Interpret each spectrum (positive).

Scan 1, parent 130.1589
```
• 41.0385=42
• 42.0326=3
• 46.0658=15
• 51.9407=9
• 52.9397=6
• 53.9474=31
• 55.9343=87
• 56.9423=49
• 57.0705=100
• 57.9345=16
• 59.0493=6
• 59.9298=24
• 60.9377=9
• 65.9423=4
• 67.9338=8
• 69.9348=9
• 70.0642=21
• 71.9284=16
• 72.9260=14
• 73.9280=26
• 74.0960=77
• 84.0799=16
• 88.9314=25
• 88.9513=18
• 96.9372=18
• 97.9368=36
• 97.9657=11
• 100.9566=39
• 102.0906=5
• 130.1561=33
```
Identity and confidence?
Ion formula C8H20N+; adduct and structure open. Some main peaks are unassigned, so the spectrum may be mixed.

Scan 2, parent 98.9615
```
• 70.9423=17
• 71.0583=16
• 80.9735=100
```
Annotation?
Likely inorganic or metal-containing ion.

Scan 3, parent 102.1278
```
• 44.0492=4 "C2H6N+ (loss of C4H10)"
• 46.0293=6
• 46.0657=55 "C2H8N+ (loss of C4H8)"
• 57.0705=11 "C4H9+ (loss of C2H7N)"
• 58.0651=100 "C3H8N+ (loss of C3H8)"
• 67.9334=4
• 72.0812=36 "C4H10N+ (loss of C2H6)"
• 73.9380=6
• 74.0969=66 "C4H12N+ (loss of C2H4)"
• 102.1275=62 "C6H16N+ (precursor)"
```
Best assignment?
[M+H]+ of C6H15N, probably Triethylamine, CCN(CC)CC. Likely class: Organonitrogen compounds.
Candidates for C6H15N [M+H]+, with the chance of each: Triethylamine, CCN(CC)CC 0.80 | something else 0.20

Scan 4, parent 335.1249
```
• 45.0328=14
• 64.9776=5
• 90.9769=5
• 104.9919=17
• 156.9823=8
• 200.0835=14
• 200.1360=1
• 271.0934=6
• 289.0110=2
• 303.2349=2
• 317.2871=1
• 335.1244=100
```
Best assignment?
Ion formula probably C19H20NaO4+.

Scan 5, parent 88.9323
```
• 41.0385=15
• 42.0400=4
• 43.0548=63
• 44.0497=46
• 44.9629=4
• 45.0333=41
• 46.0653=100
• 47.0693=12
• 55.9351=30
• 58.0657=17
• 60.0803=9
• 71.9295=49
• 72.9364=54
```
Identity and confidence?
Probably not a sample metabolite as such: iron adduct ion, FeHO2+.

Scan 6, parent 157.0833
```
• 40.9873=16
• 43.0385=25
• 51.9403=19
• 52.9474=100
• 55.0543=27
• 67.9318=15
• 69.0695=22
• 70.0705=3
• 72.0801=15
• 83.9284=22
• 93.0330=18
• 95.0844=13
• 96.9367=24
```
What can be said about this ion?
Unassigned.

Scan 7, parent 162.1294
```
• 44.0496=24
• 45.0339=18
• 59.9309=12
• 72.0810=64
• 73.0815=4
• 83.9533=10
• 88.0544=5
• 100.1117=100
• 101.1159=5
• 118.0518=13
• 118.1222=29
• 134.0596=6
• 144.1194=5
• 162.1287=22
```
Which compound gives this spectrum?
Fragments with one fitting formula: 100.1117 C6H14N+, 72.0810 C4H10N+, 44.0496 C2H6N+.

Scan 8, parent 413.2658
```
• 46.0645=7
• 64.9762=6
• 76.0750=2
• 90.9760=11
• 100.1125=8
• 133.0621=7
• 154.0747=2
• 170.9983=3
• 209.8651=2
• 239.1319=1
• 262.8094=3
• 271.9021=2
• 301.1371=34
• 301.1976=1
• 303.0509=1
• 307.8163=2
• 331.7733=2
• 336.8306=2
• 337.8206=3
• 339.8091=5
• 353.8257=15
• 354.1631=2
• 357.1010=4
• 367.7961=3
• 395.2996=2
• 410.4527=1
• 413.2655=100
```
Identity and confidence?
Ion formula probably C24H38NaO4+.

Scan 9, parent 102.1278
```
• 41.0393=6 "C3H5+ (loss of C3H11N)"
• 44.0496=8 "C2H6N+ (loss of C4H10)"
• 46.0293=7
• 46.0652=74 "C2H8N+ (loss of C4H8)"
• 57.0696=10 "C4H9+ (loss of C2H7N)"
• 58.0650=100 "C3H8N+ (loss of C3H8)"
• 71.9297=3
• 72.0444=3
• 72.0808=27 "C4H10N+ (loss of C2H6)"
• 74.0583=5
• 74.0963=62 "C4H12N+ (loss of C2H4)"
• 102.1276=61 "C6H16N+ (precursor)"
```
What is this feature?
[M+H]+ of C6H15N, probably Triethylamine, CCN(CC)CC. Likely class: Organonitrogen compounds.
Candidates for C6H15N [M+H]+, with the chance of each: Triethylamine, CCN(CC)CC 0.80 | something else 0.20

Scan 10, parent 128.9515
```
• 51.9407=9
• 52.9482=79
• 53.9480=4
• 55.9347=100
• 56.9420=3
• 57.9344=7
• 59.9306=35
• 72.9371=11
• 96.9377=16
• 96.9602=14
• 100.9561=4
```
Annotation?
Likely inorganic or metal-containing ion.

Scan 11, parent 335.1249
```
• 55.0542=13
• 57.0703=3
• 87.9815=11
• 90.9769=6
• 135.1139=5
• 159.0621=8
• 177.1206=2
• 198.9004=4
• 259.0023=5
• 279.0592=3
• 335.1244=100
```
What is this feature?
Fragments with one fitting formula: 57.0703 C4H9+, 55.0542 C4H7+.

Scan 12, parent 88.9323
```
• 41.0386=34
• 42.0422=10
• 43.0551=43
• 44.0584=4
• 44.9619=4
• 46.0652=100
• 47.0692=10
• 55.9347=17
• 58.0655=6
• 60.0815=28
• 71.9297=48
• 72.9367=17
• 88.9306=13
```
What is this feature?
Probably not a sample metabolite as such: iron adduct ion, FeHO2+.

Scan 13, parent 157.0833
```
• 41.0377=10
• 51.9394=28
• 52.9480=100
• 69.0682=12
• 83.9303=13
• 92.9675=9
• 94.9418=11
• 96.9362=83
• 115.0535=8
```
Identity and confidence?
Likely inorganic or metal-containing ion.

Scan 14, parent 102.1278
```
• 41.0386=16 "C3H5+ (loss of C3H11N)"
• 44.0499=19 "C2H6N+ (loss of C4H10)"
• 46.0655=61 "C2H8N+ (loss of C4H8)"
• 58.0657=100 "C3H8N+ (loss of C3H8)"
• 59.0720=4
• 72.0812=23 "C4H10N+ (loss of C2H6)"
• 74.0963=57 "C4H12N+ (loss of C2H4)"
• 102.1273=71 "C6H16N+ (precursor)"
```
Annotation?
[M+H]+ of C6H15N, probably Triethylamine, CCN(CC)CC.
Candidates for C6H15N [M+H]+, with the chance of each: Triethylamine, CCN(CC)CC 0.80 | something else 0.20

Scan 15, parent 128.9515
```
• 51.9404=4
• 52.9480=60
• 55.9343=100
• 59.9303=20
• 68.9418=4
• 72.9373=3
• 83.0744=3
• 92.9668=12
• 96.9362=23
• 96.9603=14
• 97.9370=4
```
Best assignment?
Likely inorganic or metal-containing ion.

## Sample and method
Organism: Homo sapiens
Mass spectrometer: 6545 Q-TOF LC/MS
Study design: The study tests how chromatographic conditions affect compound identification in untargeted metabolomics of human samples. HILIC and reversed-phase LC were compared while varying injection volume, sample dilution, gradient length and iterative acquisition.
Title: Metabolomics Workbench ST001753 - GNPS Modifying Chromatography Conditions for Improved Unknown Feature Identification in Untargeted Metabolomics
